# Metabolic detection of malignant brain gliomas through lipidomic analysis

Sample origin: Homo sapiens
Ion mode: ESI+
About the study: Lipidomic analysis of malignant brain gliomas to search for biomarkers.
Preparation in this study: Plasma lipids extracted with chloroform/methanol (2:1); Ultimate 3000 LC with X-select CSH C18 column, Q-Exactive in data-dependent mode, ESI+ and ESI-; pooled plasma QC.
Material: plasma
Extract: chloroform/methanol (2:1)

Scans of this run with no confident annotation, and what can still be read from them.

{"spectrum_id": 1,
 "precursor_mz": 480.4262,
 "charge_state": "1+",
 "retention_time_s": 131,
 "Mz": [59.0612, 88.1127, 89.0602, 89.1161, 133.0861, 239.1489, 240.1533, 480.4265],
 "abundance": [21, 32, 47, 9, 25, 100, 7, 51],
 "ann": ["", "", "", "", "", "C10H23O6+", "", "C26H58NO6+ precursor"]}
Assignment: Tentative composition C26H58NO6+. Estimated probability 0.80.

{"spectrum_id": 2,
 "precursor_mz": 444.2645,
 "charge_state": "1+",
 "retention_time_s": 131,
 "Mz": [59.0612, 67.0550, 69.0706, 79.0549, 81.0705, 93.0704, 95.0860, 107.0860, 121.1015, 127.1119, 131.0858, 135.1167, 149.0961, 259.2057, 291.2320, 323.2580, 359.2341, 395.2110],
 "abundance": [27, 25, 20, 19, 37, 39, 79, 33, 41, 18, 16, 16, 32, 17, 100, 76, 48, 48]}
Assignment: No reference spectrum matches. Formula: undetermined. Low-mass fragments fit 131.0858 C10H11+, 121.1015 C9H13+, 107.0860 C8H11+, 95.0860 C7H11+, 93.0704 C7H9+, 81.0705 C6H9+, 79.0549 C6H7+, 69.0706 C5H9+, 67.0550 C5H7+, 59.0612 C2H7N2+.

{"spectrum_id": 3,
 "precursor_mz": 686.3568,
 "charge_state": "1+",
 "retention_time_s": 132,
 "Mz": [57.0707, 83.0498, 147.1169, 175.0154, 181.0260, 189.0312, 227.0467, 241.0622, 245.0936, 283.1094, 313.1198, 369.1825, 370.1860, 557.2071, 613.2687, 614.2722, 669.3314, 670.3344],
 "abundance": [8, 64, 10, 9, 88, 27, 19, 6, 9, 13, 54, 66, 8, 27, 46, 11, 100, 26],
 "ann": ["C4H9+", "C5H7O+", "C11H15+", "C6H8O4P+", "C5H10O5P+", "C7H10O4P+", "C10H12O4P+", "C11H14O4P+", "C11H18O4P+", "C14H20O4P+", "C15H22O5P+", "C19H30O5P+", "", "C26H39O9P2+", "C30H47O9P2+", "", "C34H55O9P2+", ""]}
Assignment: Likely formula C34H54O9P2 ([M+NH4]+, ion C34H58NO9P2+). Estimated probability 0.79.

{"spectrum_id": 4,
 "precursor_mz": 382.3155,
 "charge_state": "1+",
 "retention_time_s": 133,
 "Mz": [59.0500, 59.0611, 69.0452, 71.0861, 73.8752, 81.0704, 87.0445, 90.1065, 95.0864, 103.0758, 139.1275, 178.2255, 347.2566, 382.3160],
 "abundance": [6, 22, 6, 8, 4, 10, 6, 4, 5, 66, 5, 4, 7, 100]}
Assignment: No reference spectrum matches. Formula: undetermined. Low-mass fragments fit 95.0864 C7H11+, 87.0445 C4H7O2+, 81.0704 C6H9+, 71.0861 C5H11+, 69.0452 C3H5N2+, 59.0611 C2H7N2+, 59.0500 C3H7O+.

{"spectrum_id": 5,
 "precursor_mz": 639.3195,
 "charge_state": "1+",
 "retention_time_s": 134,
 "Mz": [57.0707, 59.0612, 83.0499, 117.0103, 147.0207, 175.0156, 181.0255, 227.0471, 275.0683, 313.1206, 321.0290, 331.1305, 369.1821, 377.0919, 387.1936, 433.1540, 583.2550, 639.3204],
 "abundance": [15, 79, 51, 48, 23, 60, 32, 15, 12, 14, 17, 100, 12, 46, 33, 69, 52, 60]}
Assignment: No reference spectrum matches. Formula: undetermined. Low-mass fragments fit 59.0612 C2H7N2+, 57.0707 C4H9+.

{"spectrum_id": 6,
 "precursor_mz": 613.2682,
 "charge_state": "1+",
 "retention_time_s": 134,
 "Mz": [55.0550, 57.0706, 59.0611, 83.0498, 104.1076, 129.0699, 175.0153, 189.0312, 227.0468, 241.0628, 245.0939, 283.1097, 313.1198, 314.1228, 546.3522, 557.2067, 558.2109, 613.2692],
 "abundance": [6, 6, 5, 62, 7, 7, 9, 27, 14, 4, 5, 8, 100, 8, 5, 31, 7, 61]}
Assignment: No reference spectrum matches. Formula: undetermined. Mass differences fit C4H8 to 557.2067. Low-mass fragments fit 129.0699 C10H9+, 104.1076 C5H14NO+, 57.0706 C4H9+, 55.0550 C4H7+.

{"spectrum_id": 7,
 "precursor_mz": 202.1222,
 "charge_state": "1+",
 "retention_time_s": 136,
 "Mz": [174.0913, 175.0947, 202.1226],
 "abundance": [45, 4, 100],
 "ann": ["C11H12NO+", "", "C13H16NO+ precursor"]}
Assignment: [M+H]+ of C13H15NO; best candidate, uncertain: 6-ethoxy-2,4-dimethylquinoline, CCOc1ccc2nc(C)cc(C)c2c1. Estimated probability 0.66.
Chance of each structure for C13H15NO [M+H]+: 6-ethoxy-2,4-dimethylquinoline, CCOc1ccc2nc(C)cc(C)c2c1 (0.66); none of these (0.34)

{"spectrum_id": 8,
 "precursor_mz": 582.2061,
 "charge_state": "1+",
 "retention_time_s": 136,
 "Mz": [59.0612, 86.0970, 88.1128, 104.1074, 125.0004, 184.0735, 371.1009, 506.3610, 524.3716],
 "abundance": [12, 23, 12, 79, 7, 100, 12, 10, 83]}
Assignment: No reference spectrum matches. Formula: undetermined. Low-mass fragments fit 104.1074 C5H14NO+, 88.1128 C5H14N+, 86.0970 C5H12N+, 59.0612 C2H7N2+.

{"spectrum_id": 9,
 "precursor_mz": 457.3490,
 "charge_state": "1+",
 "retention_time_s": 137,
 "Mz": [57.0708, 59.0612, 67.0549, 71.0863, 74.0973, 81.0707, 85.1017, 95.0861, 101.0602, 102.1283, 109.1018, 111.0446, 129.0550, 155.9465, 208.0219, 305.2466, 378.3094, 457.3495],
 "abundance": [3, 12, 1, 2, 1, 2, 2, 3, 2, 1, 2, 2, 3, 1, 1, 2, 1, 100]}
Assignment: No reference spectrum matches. Ranked ion formulas (unconfirmed): C22H45N6O4+ (92% of fragment height). Low-mass fragments fit 109.1018 C8H13+, 102.1283 C6H16N+, 95.0861 C7H11+, 85.1017 C6H13+, 81.0707 C6H9+, 74.0973 C4H12N+, 71.0863 C5H11+, 67.0549 C5H7+, 59.0612 C2H7N2+, 57.0708 C4H9+.

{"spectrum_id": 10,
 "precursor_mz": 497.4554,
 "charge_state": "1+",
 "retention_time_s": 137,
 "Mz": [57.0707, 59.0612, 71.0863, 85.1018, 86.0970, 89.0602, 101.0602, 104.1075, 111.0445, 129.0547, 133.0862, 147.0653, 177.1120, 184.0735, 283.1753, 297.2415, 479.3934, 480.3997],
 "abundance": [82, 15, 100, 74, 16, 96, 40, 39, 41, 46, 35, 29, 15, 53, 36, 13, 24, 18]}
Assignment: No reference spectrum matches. Formula: undetermined. Low-mass fragments fit 104.1075 C5H14NO+, 89.0602 C4H9O2+, 86.0970 C5H12N+, 85.1018 C6H13+, 71.0863 C5H11+, 59.0612 C2H7N2+, 57.0707 C4H9+.

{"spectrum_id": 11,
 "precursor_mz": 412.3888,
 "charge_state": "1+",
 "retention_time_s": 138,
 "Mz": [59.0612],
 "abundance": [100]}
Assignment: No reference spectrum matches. Ranked ion formulas (unconfirmed): C24H50N3O2+ (71% of fragment height). Top candidate: [M+H]+ of C24H49N3O2. Low-mass fragments fit 59.0612 C2H7N2+.

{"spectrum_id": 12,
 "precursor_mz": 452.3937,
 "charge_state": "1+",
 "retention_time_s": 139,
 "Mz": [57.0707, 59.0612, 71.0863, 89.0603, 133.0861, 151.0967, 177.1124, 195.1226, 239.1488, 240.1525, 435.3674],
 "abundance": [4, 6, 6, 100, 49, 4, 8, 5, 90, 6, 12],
 "ann": ["C4H9+", "", "C5H11+", "", "", "C6H15O4+", "", "C8H19O5+", "C10H23O6+", "", "C24H51O6+"]}
Assignment: [M+NH4]+ of C24H50O6; probably CCCCCCCCCCCCCCOCCOCCOCCOCCOCCO or a near isomer. Estimated probability 0.75.
Chance of each structure for C24H50O6 [M+NH4]+: CCCCCCCCCCCCCCOCCOCCOCCOCCOCCO (0.75); none of these (0.25)

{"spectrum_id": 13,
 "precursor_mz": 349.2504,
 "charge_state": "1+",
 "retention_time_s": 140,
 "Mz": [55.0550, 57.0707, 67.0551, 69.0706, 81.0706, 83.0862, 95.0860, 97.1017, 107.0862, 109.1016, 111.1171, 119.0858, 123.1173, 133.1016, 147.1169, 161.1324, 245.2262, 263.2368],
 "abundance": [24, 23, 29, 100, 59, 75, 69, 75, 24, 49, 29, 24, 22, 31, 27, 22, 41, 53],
 "ann": ["C4H7+", "C4H9+", "C5H7+", "C5H9+", "C6H9+", "C6H11+", "C7H11+", "C7H13+", "C8H11+", "C8H13+", "C8H15+", "C9H11+", "C9H15+", "C10H13+", "C11H15+", "C12H17+", "C18H29+", "C18H31O+"]}
Assignment: Likely formula C19H37ClO3 ([M+H]+, ion C19H38ClO3+). This ion alone may not settle the call. Estimated probability 0.73.

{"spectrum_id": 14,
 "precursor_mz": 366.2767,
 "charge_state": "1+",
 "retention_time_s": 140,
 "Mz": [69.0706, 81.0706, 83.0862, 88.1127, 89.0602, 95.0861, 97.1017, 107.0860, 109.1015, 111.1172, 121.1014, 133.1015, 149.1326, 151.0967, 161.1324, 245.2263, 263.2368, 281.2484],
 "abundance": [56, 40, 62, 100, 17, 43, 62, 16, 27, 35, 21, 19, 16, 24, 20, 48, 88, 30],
 "ann": ["C5H9+", "C6H9+", "C6H11+", "", "", "C7H11+", "C7H13+", "C8H11+", "C8H13+", "C8H15+", "C9H13+", "C10H13+", "C11H17+", "", "C12H17+", "", "", ""]}
Assignment: Tentative composition C19H41ClNO3+. This ion alone may not settle the call. Estimated probability 0.67.

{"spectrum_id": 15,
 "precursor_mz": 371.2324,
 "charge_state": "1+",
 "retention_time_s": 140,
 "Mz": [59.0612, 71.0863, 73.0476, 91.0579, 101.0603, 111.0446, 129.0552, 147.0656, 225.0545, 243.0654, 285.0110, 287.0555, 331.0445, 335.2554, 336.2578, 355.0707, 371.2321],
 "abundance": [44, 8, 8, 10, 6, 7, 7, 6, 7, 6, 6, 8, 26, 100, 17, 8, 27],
 "ann": ["", "C5H11+", "", "", "C5H9O2+", "", "", "", "", "", "", "", "", "C19H36NaO3+", "", "", "C19H37ClNaO3+ precursor"]}
Assignment: Likely formula C19H37ClO3 ([M+Na]+, ion C19H37ClNaO3+). A better scan would help confirm this. Estimated probability 0.85.
Chance of each structure for C19H37ClO3 [M+Na]+: methyl 9-chloro-10-hydroxyoctadecanoate, CCCCCCCCC(O)C(Cl)CCCCCCCC(=O)OC (0.09); methyl 10-chloro-9-hydroxyoctadecanoate, CCCCCCCCC(Cl)C(O)CCCCCCCC(=O)OC (0.08); (3-chloro-2-hydroxypropyl) hexadecanoate, CCCCCCCCCCCCCCCC(=O)OCC(O)CCl (0.06); methyl 11-chloro-12-hydroxyoctadecanoate, CCCCCCC(O)C(Cl)CCCCCCCCCC(=O)OC (0.05); methyl 12-chloro-11-hydroxyoctadecanoate, CCCCCCC(Cl)C(O)CCCCCCCCCC(=O)OC (0.04); none of these (0.68)

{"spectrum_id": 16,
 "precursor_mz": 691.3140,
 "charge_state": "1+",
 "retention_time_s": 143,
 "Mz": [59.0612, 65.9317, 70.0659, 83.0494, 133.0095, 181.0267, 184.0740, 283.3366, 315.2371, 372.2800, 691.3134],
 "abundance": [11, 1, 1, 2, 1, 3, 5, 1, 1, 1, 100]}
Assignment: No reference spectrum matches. Formula: undetermined. Low-mass fragments fit 70.0659 C4H8N+, 59.0612 C2H7N2+.

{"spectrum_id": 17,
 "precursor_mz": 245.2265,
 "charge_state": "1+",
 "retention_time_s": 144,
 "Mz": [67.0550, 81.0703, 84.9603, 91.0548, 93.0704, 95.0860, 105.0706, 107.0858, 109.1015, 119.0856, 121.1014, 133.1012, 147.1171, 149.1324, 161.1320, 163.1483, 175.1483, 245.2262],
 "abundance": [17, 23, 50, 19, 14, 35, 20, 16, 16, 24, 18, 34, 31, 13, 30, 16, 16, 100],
 "ann": ["C5H7+", "C6H9+", "", "C7H7+", "C7H9+", "C7H11+", "C8H9+", "C8H11+", "C8H13+", "C9H11+", "C9H13+", "C10H13+", "C11H15+", "C11H17+", "C12H17+", "C12H19+", "C13H19+", "C18H29+ precursor"]}
Assignment: Composition C18H29+; not identified further. Estimated probability 1.00.
Chance of each structure for C18H30O [M+H-H2O]+: octadeca-7,9,12,15-tetraen-6-ol, CCC=CCC=CCC=CC=CC(O)CCCCC (0.44); octadeca-3,6,10,12-tetraen-9-ol, CCC=CCC=CCC(O)C=CC=CCCCCC (0.06); octadeca-4,6,9,12-tetraen-3-ol, CCCCCC=CCC=CCC=CC=CC(O)CC (0.04); none of these (0.46)

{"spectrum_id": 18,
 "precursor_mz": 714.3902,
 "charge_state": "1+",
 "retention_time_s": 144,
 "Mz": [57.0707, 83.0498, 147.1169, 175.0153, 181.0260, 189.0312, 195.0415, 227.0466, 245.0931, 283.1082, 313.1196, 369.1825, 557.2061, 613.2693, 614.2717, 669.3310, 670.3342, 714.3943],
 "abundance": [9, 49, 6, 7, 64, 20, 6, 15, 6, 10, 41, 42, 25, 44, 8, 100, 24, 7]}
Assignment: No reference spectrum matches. Formula: undetermined. Low-mass fragments fit 147.1169 C11H15+, 57.0707 C4H9+.

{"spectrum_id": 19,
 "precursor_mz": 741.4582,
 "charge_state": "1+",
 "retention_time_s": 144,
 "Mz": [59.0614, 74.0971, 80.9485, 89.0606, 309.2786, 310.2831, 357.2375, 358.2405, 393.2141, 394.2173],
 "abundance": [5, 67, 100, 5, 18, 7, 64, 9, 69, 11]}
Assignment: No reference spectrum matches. Formula: undetermined. Low-mass fragments fit 89.0606 C4H9O2+, 74.0971 C4H12N+.

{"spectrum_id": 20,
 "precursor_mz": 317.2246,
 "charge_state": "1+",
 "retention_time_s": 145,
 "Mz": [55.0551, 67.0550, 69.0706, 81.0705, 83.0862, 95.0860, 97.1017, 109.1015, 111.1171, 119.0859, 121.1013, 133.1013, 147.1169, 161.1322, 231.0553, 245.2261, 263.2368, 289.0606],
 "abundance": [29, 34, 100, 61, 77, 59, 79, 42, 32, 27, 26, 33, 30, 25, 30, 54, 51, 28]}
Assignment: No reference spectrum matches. Ranked ion formulas (unconfirmed): C24H29+ (86% of fragment height). Low-mass fragments fit 147.1169 C11H15+, 133.1013 C10H13+, 121.1013 C9H13+, 119.0859 C9H11+, 111.1171 C8H15+, 109.1015 C8H13+, 97.1017 C7H13+, 95.0860 C7H11+, 83.0862 C6H11+, 81.0705 C6H9+, 69.0706 C5H9+, 67.0550 C5H7+, 55.0551 C4H7+.

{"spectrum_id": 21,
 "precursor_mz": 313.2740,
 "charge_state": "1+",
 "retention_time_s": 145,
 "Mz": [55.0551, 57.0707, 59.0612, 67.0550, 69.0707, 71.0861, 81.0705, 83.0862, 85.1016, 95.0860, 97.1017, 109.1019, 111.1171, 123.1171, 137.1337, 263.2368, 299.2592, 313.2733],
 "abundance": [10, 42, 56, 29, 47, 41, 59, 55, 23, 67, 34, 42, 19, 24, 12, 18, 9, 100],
 "ann": ["C4H7+", "C4H9+", "", "C5H7+", "C5H9+", "C5H11+", "C6H9+", "C6H11+", "C6H13+", "C7H11+", "C7H13+", "C8H13+", "C8H15+", "C9H15+", "C10H17+", "C18H31O+", "C18H35O3+", "C19H37O3+ precursor"]}
Assignment: Likely formula C19H36O3 ([M+H]+, ion C19H37O3+). Estimated probability 0.78.

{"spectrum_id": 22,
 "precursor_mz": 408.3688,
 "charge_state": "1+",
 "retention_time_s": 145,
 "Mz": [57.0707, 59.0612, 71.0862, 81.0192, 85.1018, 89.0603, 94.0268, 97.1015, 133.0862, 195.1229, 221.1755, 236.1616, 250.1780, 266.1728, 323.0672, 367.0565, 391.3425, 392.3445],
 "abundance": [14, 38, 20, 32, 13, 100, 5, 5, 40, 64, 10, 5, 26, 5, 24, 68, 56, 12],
 "ann": ["C4H9+", "", "C5H11+", "CH5O4+", "C6H13+", "", "", "C7H13+", "", "C8H19O5+", "C11H25O4+", "", "", "", "", "", "C22H47O5+", ""]}
Assignment: Tentative composition C22H50NO5+. Estimated probability 0.68.
Chance of each structure for C22H46O5 [M+NH4]+: 2-[2-[2-(2-tetradecoxyethoxy)ethoxy]ethoxy]ethanol, CCCCCCCCCCCCCCOCCOCCOCCOCCO (0.39); none of these (0.61)

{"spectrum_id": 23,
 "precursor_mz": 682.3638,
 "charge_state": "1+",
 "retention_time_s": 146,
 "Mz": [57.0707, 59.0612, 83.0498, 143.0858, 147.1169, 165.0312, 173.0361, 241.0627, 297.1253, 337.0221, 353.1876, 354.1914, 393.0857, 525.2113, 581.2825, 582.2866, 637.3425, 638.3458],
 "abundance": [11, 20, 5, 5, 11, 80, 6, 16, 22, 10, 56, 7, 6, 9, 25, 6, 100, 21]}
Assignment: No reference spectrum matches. Formula: undetermined. Mass differences fit CH3NO to 637.3425. Low-mass fragments fit 147.1169 C11H15+, 59.0612 C2H7N2+, 57.0707 C4H9+.

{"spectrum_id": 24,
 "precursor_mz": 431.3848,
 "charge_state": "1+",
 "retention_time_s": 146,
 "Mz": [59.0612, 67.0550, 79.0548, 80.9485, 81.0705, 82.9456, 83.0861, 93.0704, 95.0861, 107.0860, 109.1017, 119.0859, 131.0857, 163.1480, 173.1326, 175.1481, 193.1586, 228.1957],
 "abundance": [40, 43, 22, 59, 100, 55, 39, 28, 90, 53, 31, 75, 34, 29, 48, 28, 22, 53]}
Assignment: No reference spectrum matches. Ranked ion formulas (unconfirmed): C24H51N2O4+ (88% of fragment height); C29H51O2+ (78% of fragment height). Low-mass fragments fit 131.0857 C10H11+, 119.0859 C9H11+, 109.1017 C8H13+, 107.0860 C8H11+, 95.0861 C7H11+, 93.0704 C7H9+, 83.0861 C6H11+, 81.0705 C6H9+, 79.0548 C6H7+, 67.0550 C5H7+, 59.0612 C2H7N2+.

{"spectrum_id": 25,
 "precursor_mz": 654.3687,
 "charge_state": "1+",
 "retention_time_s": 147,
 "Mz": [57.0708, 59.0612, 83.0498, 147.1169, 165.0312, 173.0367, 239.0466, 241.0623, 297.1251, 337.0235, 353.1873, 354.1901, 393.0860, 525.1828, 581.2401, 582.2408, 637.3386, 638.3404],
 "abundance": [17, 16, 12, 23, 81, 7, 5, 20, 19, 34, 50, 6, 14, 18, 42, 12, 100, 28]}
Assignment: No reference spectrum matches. Formula: undetermined. Low-mass fragments fit 147.1169 C11H15+, 59.0612 C2H7N2+, 57.0708 C4H9+.
